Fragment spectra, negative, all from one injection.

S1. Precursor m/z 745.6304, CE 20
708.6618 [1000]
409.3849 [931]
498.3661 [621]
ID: Best ion formula, uncertain: C47H85O6-. A better scan would help confirm this. Some main peaks are unassigned, so the spectrum may be mixed. RT = 5.9 min

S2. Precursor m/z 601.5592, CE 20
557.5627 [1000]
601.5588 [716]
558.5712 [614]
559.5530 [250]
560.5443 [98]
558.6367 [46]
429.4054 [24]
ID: Likely formula C40H74O3 ([M-H]-, ion C40H73O3-). A better scan would help confirm this. RT = 7.5 min.
Ranked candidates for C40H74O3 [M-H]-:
3-[(E)-hexatriacont-1-enyl]oxolane-2,5-dione, CCCCCCCCCCCCCCCCCCCCCCCCCCCCCCCCCCC=CC1CC(=O)OC1=O, p=6%
CCCCCCCCCCCCCCCCCCCCCCCCCCCCCCCCCCCc1cc(O)cc(=O)o1 (in silico), p=3%
other, p=91%

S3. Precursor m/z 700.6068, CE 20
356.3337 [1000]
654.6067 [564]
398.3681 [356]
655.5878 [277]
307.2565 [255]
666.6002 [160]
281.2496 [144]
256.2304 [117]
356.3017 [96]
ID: Mass differences fit CH3NO to 655.5878. Best ion formula, uncertain: C41H82NO7-. This ion alone may not settle the call. RT = 5.4 min

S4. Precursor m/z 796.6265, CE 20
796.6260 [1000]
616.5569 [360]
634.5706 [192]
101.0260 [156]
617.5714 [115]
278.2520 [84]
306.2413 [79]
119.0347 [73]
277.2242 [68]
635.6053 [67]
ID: Mass differences fit C6H10O5 to 634.5706, C6H12O6 to 616.5569. Fragment formulas: 616.5569 C36H74NO6-, 101.0260 C4H5O3-. Likely formula C46H87NO9 ([M-H]-, ion C46H86NO9-). RT = 5.0 min

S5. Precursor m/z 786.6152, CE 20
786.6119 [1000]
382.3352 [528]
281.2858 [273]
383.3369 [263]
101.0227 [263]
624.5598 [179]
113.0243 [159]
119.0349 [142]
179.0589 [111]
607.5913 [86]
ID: Mass differences fit C6H10O5 to 624.5598. Assigned ions: 624.5598 C38H74NO5-, 382.3352 C23H44NO3-, 281.2858 C19H37O-. Probably HexCer 38:1;O4, C44H85NO10, as [M-H]-. RT = 4.4 min

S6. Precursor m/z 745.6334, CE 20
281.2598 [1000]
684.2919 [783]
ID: Best ion formula, uncertain: C47H85O6-. A better scan would help confirm this. Some main peaks are unassigned, so the spectrum may be mixed. RT = 5.9 min

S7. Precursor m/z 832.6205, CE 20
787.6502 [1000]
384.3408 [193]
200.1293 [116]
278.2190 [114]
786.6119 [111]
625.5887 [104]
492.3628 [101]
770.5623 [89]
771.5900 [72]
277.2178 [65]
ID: Mass differences fit CH2O2 to 786.6119. Best ion formula, uncertain: C45H86NO12-. This ion alone may not settle the call. Some main peaks are unassigned, so the spectrum may be mixed. RT = 4.4 min

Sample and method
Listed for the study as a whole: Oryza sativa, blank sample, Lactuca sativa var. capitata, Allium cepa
Acquired on: Waters Xevo G2 Q-Tof
This injection: growth med: soil (promix and vermiculite); organism: Sesamum indicum; tissue: leaf, stem
Data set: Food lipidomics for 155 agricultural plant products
